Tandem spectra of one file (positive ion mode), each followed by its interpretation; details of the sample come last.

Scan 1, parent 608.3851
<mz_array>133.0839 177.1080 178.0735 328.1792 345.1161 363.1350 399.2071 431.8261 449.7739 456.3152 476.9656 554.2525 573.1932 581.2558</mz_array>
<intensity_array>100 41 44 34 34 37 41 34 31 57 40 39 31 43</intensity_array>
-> Ion formula probably C26H58NO14+. Much of the strong signal is not assigned to this ion. RT = 4.1 min

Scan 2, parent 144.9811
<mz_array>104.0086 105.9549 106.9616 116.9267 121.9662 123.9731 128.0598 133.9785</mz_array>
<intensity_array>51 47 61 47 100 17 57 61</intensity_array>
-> Ion formula probably C2H7ClO3P+. Much of the strong signal is not assigned to this ion. RT = 4.9 min

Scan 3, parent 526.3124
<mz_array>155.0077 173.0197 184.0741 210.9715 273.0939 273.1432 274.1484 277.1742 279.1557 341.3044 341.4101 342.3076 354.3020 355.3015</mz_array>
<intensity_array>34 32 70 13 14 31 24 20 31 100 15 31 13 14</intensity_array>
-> A weak lead: LPS 18:0, C24H48NO9P, [M+H]+. Estimated probability 0.58. RT = 7.0 min.
Peak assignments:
- m/z 173.0197 C3H10O6P+
- m/z 341.3044 C21H41O3+
- m/z 354.3020 C21H40NO3+

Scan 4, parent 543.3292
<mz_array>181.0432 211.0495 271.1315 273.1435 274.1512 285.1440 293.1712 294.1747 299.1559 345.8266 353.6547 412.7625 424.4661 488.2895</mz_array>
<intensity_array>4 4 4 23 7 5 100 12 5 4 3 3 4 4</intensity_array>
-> Ion formula probably C30H48NaO7+. Estimated probability 0.58. RT = 7.3 min.
Peak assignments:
- m/z 273.1435 C15H22NaO3+
- m/z 285.1440 C16H22NaO3+

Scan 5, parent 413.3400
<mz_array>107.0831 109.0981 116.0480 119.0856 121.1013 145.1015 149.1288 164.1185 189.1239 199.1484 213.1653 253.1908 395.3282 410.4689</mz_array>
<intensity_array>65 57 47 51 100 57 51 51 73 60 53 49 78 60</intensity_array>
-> Ion formula probably C28H45O2+. Much of the strong signal is not assigned to this ion. RT = 8.6 min

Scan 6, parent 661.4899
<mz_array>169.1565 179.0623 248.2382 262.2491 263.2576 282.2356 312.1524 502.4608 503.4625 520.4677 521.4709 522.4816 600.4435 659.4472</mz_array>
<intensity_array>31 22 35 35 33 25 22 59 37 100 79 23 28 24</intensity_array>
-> A weak lead: PE-Cer 33:2;O3, C35H69N2O7P, [M+H]+. Estimated probability 0.54. RT = 8.8 min.
Peak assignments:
- m/z 248.2382 C17H30N+
- m/z 502.4608 C33H60NO2+
- m/z 600.4435 C33H63NO6P+ (loss of C2H7NO)

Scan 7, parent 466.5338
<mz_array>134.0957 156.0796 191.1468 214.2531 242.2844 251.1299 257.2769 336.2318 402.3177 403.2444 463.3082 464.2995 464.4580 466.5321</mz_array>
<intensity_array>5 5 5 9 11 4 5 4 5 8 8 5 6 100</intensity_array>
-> Ion formula probably C32H68N+. RT = 10.8 min

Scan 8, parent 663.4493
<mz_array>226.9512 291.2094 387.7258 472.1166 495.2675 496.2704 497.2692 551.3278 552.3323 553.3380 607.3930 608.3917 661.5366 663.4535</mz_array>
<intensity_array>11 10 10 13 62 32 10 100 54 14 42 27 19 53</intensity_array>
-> Ion C42H64O4P+, likely [M+H]+ of C42H63O4P; structure open. Estimated probability 0.82. RT = 11.6 min.
Peak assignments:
- m/z 495.2675 C30H40O4P+
- m/z 551.3278 C34H48O4P+
- m/z 607.3930 C38H56O4P+ (loss of C4H8)
- m/z 663.4535 precursor
Ranked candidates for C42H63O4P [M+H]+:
- Tris(2,4-di-tert-butylphenyl)phosphate, CC(C)(C)c1ccc(OP(=O)(Oc2ccc(C(C)(C)C)cc2C(C)(C)C)Oc2ccc(C(C)(C)C)cc2C(C)(C)C)c(C(C)(C)C)c1: 0.41
- tris(2,6-ditert-butylphenyl) phosphate, CC(C)(C)c1cccc(C(C)(C)C)c1OP(=O)(Oc1c(C(C)(C)C)cccc1C(C)(C)C)Oc1c(C(C)(C)C)cccc1C(C)(C)C: 0.08
- none of these: 0.51

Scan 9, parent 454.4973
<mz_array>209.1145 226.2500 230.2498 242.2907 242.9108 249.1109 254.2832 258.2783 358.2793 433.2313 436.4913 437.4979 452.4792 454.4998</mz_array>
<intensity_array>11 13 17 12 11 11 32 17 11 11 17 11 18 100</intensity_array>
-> Ion formula probably C30H64NO+. RT = 12.2 min

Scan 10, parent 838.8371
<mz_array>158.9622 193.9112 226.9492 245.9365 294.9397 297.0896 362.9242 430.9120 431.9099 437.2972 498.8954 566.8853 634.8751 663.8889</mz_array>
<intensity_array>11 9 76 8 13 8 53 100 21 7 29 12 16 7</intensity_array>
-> Reads as salt cluster ion (C12H8O20F6Na11+). A better scan would help confirm this. Estimated probability 0.91. RT = 13.2 min

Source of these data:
Listed for the study as a whole: Acropora, Porites
Instrument: maXis
Transect sample: B
Material: coral or algae tissue disc
Method: maXis qTOF positive mode
Extract: 70% methanol
Setting: Flint island
Dataset: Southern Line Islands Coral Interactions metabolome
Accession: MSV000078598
